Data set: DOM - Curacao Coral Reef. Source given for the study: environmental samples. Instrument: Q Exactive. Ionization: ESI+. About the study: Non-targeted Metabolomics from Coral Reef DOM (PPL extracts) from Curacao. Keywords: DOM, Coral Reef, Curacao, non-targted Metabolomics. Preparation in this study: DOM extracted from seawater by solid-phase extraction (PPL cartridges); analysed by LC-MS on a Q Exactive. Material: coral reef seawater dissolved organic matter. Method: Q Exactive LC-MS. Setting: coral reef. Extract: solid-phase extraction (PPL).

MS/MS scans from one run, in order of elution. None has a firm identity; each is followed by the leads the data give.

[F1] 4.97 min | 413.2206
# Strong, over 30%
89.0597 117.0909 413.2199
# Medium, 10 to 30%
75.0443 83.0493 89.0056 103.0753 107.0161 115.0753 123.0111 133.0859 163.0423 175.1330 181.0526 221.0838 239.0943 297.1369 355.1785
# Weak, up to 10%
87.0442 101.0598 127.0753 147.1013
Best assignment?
Best ion formula, uncertain: C18H37O8S+. Confidence 0.54.
Assigned peaks: 413.2199 C18H37O8S+ (precursor) | 355.1785 C15H31O7S+ (loss of C3H6O) | 297.1369 C12H25O6S+ | 239.0943 C9H19O5S+ | 221.0838 C9H17O4S+ | 181.0526 C6H13O4S+ | 175.1330 C9H19O3+ | 163.0423 C6H11O3S+ | 147.1013 C7H15O3+ | 133.0859 C6H13O3+ | 127.0753 C7H11O2+ | 123.0111 C3H7O3S+ | 117.0909 C6H13O2+ | 115.0753 C6H11O2+ | 107.0161 C3H7O2S+ | 103.0753 C5H11O2+ | 101.0598 C5H9O2+ | 89.0597 C4H9O2+ | 89.0056 C3H5OS+ | 87.0442 C4H7O2+ | 83.0493 C5H7O+ | 75.0443 C3H7O2+
Ranked candidates for C18H36O8S [M+H]+: CCCCCCCCCOCC1CCOC(C)(COCCOS(=O)(=O)O)O1: 19% | CCCCCCCCCOCC1COC(C)(COCCOS(=O)(=O)O)OC1: 9% | CCCCCCCCCC1(C)OCC(COCCOCCOS(=O)(=O)O)O1: 6% | other: 66%

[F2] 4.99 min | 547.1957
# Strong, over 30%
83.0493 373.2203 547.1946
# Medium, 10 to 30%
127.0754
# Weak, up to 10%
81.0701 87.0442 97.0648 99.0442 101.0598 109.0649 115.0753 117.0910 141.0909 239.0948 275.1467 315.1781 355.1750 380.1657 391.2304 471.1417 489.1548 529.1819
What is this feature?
By mass alone: 141.0909 C8H13O2+, 127.0754 C7H11O2+, 117.0910 C6H13O2+, 115.0753 C6H11O2+, 109.0649 C7H9O+, 101.0598 C5H9O2+, 99.0442 C5H7O2+, 97.0648 C6H9O+, 87.0442 C4H7O2+, 83.0493 C5H7O+, 81.0701 C6H9+.

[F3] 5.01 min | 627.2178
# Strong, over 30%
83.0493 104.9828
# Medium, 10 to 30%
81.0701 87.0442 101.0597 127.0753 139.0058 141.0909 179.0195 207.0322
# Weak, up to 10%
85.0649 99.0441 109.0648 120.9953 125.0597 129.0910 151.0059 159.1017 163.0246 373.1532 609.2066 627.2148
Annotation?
By mass alone: 141.0909 C8H13O2+, 129.0910 C7H13O2+, 127.0753 C7H11O2+, 125.0597 C7H9O2+, 109.0648 C7H9O+, 101.0597 C5H9O2+, 99.0441 C5H7O2+, 87.0442 C4H7O2+, 85.0649 C5H9O+, 83.0493 C5H7O+, 81.0701 C6H9+.

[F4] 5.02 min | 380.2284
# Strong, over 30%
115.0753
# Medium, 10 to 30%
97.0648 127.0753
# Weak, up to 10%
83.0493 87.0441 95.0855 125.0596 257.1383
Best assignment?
C17H34NO8+; most likely C17H30O8 as [M+NH4]+. No structure assigned. Confidence 0.83.
Assigned peaks: 127.0753 C7H11O2+ | 115.0753 C6H11O2+ | 97.0648 C6H9O+ | 87.0441 C4H7O2+ | 83.0493 C5H7O+

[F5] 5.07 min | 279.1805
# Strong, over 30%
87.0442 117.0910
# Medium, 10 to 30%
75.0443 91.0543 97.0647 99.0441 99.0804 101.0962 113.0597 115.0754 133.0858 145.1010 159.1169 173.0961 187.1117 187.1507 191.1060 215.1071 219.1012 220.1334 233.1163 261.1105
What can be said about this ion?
Best ion formula, uncertain: C13H27O6+. Confidence 0.72.
Assigned peaks: 191.1060 C12H15O2+ (loss of CH12O4) | 159.1169 C12H15+ | 145.1010 C11H13+ | 133.0858 C6H13O3+ | 117.0910 C6H13O2+ | 115.0754 C6H11O2+ | 113.0597 C6H9O2+ | 101.0962 C6H13O+ | 99.0804 C6H11O+ | 99.0441 C5H7O2+ | 97.0647 C6H9O+ | 91.0543 C7H7+ | 87.0442 C4H7O2+ | 75.0443 C3H7O2+

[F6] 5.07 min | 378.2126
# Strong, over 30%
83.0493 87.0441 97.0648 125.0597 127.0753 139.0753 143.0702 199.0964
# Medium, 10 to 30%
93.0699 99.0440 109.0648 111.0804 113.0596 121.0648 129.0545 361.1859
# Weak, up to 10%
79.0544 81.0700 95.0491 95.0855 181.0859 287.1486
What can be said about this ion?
[M+NH4]+ of C17H28O8; a weak lead is C(OCC(COCC1CO1)(COCC1CO1)COCC1CO1)C1CO1 or something close to it. Confidence 0.51.
Assigned peaks: 361.1859 C17H29O8+ (loss of NH3) | 287.1486 C14H23O6+ (loss of C3H9NO2) | 199.0964 C10H15O4+ | 181.0859 C10H13O3+ | 143.0702 C7H11O3+ | 139.0753 C8H11O2+ | 129.0545 C6H9O3+ | 127.0753 C7H11O2+ | 125.0597 C7H9O2+ | 121.0648 C8H9O+ | 113.0596 C6H9O2+ | 111.0804 C7H11O+ | 109.0648 C7H9O+ | 99.0440 C5H7O2+ | 97.0648 C6H9O+ | 95.0855 C7H11+ | 95.0491 C6H7O+ | 93.0699 C7H9+ | 87.0441 C4H7O2+ | 83.0493 C5H7O+ | 81.0700 C6H9+ | 79.0544 C6H7+
Ranked candidates for C17H28O8 [M+NH4]+: C(OCC(COCC1CO1)(COCC1CO1)COCC1CO1)C1CO1: 18% | other: 82%

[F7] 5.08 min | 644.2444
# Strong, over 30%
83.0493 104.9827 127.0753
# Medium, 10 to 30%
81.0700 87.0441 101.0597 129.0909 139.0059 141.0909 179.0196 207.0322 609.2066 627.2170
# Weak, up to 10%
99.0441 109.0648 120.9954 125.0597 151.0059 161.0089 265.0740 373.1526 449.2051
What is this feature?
Neutral losses: NH3 to 627.2170, H2O + NH3 to 609.2066. By mass alone: 141.0909 C8H13O2+, 129.0909 C7H13O2+, 127.0753 C7H11O2+, 125.0597 C7H9O2+, 109.0648 C7H9O+, 101.0597 C5H9O2+, 99.0441 C5H7O2+, 87.0441 C4H7O2+, 83.0493 C5H7O+, 81.0700 C6H9+.

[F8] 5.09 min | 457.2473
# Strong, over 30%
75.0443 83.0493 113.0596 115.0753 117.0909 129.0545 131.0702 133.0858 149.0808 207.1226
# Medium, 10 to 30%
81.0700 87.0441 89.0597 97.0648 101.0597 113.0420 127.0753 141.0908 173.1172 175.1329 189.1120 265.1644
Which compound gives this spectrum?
By mass alone: 173.1172 C9H17O3+, 149.0808 C6H13O4+, 141.0908 C8H13O2+, 133.0858 C6H13O3+, 131.0702 C6H11O3+, 129.0545 C6H9O3+, 127.0753 C7H11O2+, 117.0909 C6H13O2+, 115.0753 C6H11O2+, 113.0596 C6H9O2+, 101.0597 C5H9O2+, 97.0648 C6H9O+, 89.0597 C4H9O2+, 87.0441 C4H7O2+, 83.0493 C5H7O+, 81.0700 C6H9+, 75.0443 C3H7O2+. Formula candidates: C20H43O7P2+ (100% of fragment height).

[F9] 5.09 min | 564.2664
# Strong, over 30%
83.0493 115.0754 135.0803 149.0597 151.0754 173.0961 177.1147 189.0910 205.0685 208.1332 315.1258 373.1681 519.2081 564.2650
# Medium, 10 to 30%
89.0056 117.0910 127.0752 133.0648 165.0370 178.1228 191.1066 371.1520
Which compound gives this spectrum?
Neutral losses: C2H7N to 519.2081. Formula candidates: C26H46NO8S2+ (100% of fragment height). The first would be C26H45NO8S2 as [M+H]+. If C26H46NO8S2+: peaks explained: 519.2081 C24H39O8S2+, 373.1681 C18H29O6S+, 371.1520 C18H27O6S+, 315.1258 C15H23O5S+, 208.1332 C12H18NO2+, 205.0685 C12H13OS+, 191.1066 C12H15O2+, 189.0910 C12H13O2+, 178.1228 C11H16NO+, 173.0961 C12H13O+, 165.0370 C9H9OS+, 151.0754 C9H11O2+, 149.0597 C9H9O2+, 135.0803 C9H11O+, 133.0648 C9H9O+, 127.0752 C7H11O2+, 117.0910 C6H13O2+, 115.0754 C6H11O2+, 89.0056 C3H5OS+, 83.0493 C5H7O+.

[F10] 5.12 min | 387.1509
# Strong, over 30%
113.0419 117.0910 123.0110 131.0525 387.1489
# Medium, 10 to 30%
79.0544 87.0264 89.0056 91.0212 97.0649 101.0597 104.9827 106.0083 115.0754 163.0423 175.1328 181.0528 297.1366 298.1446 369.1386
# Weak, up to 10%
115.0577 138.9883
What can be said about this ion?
By mass alone: 117.0910 C6H13O2+, 115.0754 C6H11O2+, 101.0597 C5H9O2+, 97.0649 C6H9O+, 79.0544 C6H7+. Formula candidates: C15H31O7S2+ (100% of fragment height).

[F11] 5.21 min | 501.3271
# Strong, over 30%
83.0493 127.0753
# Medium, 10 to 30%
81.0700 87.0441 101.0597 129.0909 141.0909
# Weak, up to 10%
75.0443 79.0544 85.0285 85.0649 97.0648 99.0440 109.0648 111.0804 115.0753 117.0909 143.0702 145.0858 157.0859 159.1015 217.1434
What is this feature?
Best ion formula, uncertain: C23H49O11+. This ion alone may not settle the call. Confidence 0.80.
Assigned peaks: 159.1015 C8H15O3+ | 157.0859 C8H13O3+ | 143.0702 C7H11O3+ | 141.0909 C8H13O2+ | 129.0909 C7H13O2+ | 127.0753 C7H11O2+ | 109.0648 C7H9O+ | 101.0597 C5H9O2+ | 99.0440 C5H7O2+ | 87.0441 C4H7O2+ | 85.0649 C5H9O+ | 83.0493 C5H7O+ | 81.0700 C6H9+ | 75.0443 C3H7O2+

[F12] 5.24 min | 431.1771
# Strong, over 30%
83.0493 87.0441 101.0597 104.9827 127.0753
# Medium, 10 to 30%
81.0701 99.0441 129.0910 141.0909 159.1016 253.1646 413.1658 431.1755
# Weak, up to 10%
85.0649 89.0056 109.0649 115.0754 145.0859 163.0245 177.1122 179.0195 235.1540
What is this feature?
Neutral losses: H2O to 413.1658. By mass alone: 159.1016 C8H15O3+, 145.0859 C7H13O3+, 141.0909 C8H13O2+, 129.0910 C7H13O2+, 127.0753 C7H11O2+, 115.0754 C6H11O2+, 109.0649 C7H9O+, 101.0597 C5H9O2+, 99.0441 C5H7O2+, 87.0441 C4H7O2+, 85.0649 C5H9O+, 83.0493 C5H7O+, 81.0701 C6H9+. Formula candidates: C17H35O8S2+ (100% of fragment height).

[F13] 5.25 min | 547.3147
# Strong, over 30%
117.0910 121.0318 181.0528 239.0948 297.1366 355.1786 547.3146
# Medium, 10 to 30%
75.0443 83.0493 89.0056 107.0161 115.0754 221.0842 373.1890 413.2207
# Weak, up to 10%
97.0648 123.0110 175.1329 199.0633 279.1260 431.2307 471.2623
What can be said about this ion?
By mass alone: 117.0910 C6H13O2+, 115.0754 C6H11O2+, 97.0648 C6H9O+, 83.0493 C5H7O+, 75.0443 C3H7O2+. Formula candidates: C24H51O11S+ (100% of fragment height).

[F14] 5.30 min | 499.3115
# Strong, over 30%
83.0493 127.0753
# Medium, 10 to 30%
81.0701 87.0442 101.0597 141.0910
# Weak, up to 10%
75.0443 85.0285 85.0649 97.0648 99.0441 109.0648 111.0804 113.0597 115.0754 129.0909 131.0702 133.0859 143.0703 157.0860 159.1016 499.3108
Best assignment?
Formula candidates: C23H47O11+ (100% of fragment height). The first would be C23H46O11 as [M+H]+. If C23H47O11+: assigned ions: 159.1016 C8H15O3+, 157.0860 C8H13O3+, 143.0703 C7H11O3+, 141.0910 C8H13O2+, 133.0859 C6H13O3+, 129.0909 C7H13O2+, 127.0753 C7H11O2+, 115.0754 C6H11O2+, 113.0597 C6H9O2+, 109.0648 C7H9O+, 101.0597 C5H9O2+, 99.0441 C5H7O2+, 97.0648 C6H9O+, 87.0442 C4H7O2+, 85.0649 C5H9O+, 83.0493 C5H7O+, 81.0701 C6H9+, 75.0443 C3H7O2+.

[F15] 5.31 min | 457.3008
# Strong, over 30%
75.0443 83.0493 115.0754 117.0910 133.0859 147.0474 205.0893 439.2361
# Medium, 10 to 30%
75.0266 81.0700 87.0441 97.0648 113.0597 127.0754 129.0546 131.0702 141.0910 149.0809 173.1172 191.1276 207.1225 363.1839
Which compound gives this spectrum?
C21H45O10+; most likely C21H44O10 as [M+H]+. No structure assigned. A better scan would help confirm this. Confidence 0.77.
Assigned peaks: 207.1225 C9H19O5+ | 191.1276 C9H19O4+ | 173.1172 C9H17O3+ | 149.0809 C6H13O4+ | 141.0910 C8H13O2+ | 133.0859 C6H13O3+ | 131.0702 C6H11O3+ | 129.0546 C6H9O3+ | 127.0754 C7H11O2+ | 117.0910 C6H13O2+ | 115.0754 C6H11O2+ | 113.0597 C6H9O2+ | 97.0648 C6H9O+ | 87.0441 C4H7O2+ | 83.0493 C5H7O+ | 81.0700 C6H9+ | 75.0443 C3H7O2+

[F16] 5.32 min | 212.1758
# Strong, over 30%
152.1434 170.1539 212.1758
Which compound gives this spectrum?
C11H22N3O+; most likely C11H21N3O as [M+H]+. No structure assigned. Confidence 0.82.
Assigned peaks: 212.1758 C11H22N3O+ (precursor) | 170.1539 C10H20NO+ (loss of CH2N2) | 152.1434 C10H18N+ (loss of CH4N2O)

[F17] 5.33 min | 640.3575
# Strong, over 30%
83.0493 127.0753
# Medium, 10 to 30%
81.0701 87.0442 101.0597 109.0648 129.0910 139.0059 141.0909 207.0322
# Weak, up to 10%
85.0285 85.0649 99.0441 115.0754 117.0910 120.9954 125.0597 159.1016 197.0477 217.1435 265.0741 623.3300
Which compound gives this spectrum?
Best ion formula, uncertain: C26H58NO14S+. Confidence 0.61.
Assigned peaks: 623.3300 C26H55O14S+ (loss of NH3) | 265.0741 C10H17O6S+ | 217.1435 C11H21O4+ | 207.0322 C7H11O5S+ | 197.0477 C6H13O5S+ | 159.1016 C8H15O3+ | 141.0909 C8H13O2+ | 139.0059 C3H7O4S+ | 129.0910 C7H13O2+ | 127.0753 C7H11O2+ | 125.0597 C7H9O2+ | 120.9954 C3H5O3S+ | 117.0910 C6H13O2+ | 115.0754 C6H11O2+ | 109.0648 C7H9O+ | 101.0597 C5H9O2+ | 99.0441 C5H7O2+ | 87.0442 C4H7O2+ | 85.0649 C5H9O+ | 85.0285 C4H5O2+ | 83.0493 C5H7O+ | 81.0701 C6H9+

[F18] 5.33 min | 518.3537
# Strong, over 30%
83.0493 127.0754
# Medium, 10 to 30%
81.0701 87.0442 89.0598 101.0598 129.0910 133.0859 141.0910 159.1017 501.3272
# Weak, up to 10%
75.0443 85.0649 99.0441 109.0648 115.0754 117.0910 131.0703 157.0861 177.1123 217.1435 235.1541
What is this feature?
C23H52NO11+; most likely C23H48O11 as [M+NH4]+. No structure assigned. Confidence 0.80.
Assigned peaks: 501.3272 C23H49O11+ (loss of NH3) | 235.1541 C11H23O5+ | 217.1435 C11H21O4+ | 177.1123 C8H17O4+ | 159.1017 C8H15O3+ | 157.0861 C8H13O3+ | 141.0910 C8H13O2+ | 133.0859 C6H13O3+ | 131.0703 C6H11O3+ | 129.0910 C7H13O2+ | 127.0754 C7H11O2+ | 117.0910 C6H13O2+ | 115.0754 C6H11O2+ | 109.0648 C7H9O+ | 101.0598 C5H9O2+ | 99.0441 C5H7O2+ | 89.0598 C4H9O2+ | 87.0442 C4H7O2+ | 85.0649 C5H9O+ | 83.0493 C5H7O+ | 81.0701 C6H9+ | 75.0443 C3H7O2+

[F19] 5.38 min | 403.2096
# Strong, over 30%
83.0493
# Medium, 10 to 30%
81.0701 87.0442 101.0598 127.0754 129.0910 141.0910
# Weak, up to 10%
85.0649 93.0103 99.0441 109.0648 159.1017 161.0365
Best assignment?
Best ion formula, uncertain: C17H36ClO8+. Confidence 0.61.
Assigned peaks: 161.0365 C7H10ClO2+ | 159.1017 C8H15O3+ | 141.0910 C8H13O2+ | 129.0910 C7H13O2+ | 127.0754 C7H11O2+ | 101.0598 C5H9O2+ | 99.0441 C5H7O2+ | 93.0103 C3H6ClO+ | 87.0442 C4H7O2+ | 85.0649 C5H9O+ | 83.0493 C5H7O+ | 81.0701 C6H9+
Ranked candidates for C17H35ClO8 [M+H]+: CC(O)COCC(COCC(C)O)(COCC(C)O)COCC(O)CCl (in silico): 10% | other: 90%

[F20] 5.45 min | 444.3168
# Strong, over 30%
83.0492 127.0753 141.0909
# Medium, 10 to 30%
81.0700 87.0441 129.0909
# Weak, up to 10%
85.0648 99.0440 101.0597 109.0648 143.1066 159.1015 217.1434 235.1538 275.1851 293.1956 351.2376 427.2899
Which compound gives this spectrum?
[M+NH4]+ of C20H42O9; a weak lead is CC(O)COCC(COCC(C)O)(COCC(C)O)COCC(C)OCC(C)O or something close to it. Confidence 0.51.
Assigned peaks: 427.2899 C20H43O9+ (loss of NH3) | 351.2376 C17H35O7+ (loss of C3H11NO2) | 235.1538 C11H23O5+ | 217.1434 C11H21O4+ | 159.1015 C8H15O3+ | 141.0909 C8H13O2+ | 129.0909 C7H13O2+ | 127.0753 C7H11O2+ | 109.0648 C7H9O+ | 101.0597 C5H9O2+ | 99.0440 C5H7O2+ | 87.0441 C4H7O2+ | 85.0648 C5H9O+ | 83.0492 C5H7O+ | 81.0700 C6H9+
Ranked candidates for C20H42O9 [M+NH4]+: CC(O)COCC(COCC(C)O)(COCC(C)O)COCC(C)OCC(C)O: 33% | CC(O)COCC(CO)(COCC(C)OCC(C)O)COCC(C)OCC(C)O: 14% | other: 53%

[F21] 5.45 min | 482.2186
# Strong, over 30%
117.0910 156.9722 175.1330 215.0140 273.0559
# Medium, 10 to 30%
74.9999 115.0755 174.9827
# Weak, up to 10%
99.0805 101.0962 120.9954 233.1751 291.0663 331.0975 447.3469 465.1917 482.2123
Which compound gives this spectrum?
By mass alone: 117.0910 C6H13O2+, 115.0755 C6H11O2+, 101.0962 C6H13O+, 99.0805 C6H11O+.

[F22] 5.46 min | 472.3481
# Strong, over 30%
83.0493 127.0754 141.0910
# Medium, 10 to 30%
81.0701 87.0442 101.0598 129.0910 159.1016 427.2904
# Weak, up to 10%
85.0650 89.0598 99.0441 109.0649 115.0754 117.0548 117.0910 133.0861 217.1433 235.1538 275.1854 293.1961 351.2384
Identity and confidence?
Best ion formula, uncertain: C22H50NO9+. Confidence 0.56.
Assigned peaks: 427.2904 C20H43O9+ (loss of C2H7N) | 235.1538 C11H23O5+ | 217.1433 C11H21O4+ | 159.1016 C8H15O3+ | 141.0910 C8H13O2+ | 133.0861 C6H13O3+ | 129.0910 C7H13O2+ | 127.0754 C7H11O2+ | 117.0910 C6H13O2+ | 117.0548 C5H9O3+ | 115.0754 C6H11O2+ | 109.0649 C7H9O+ | 101.0598 C5H9O2+ | 99.0441 C5H7O2+ | 89.0598 C4H9O2+ | 87.0442 C4H7O2+ | 85.0650 C5H9O+ | 83.0493 C5H7O+ | 81.0701 C6H9+
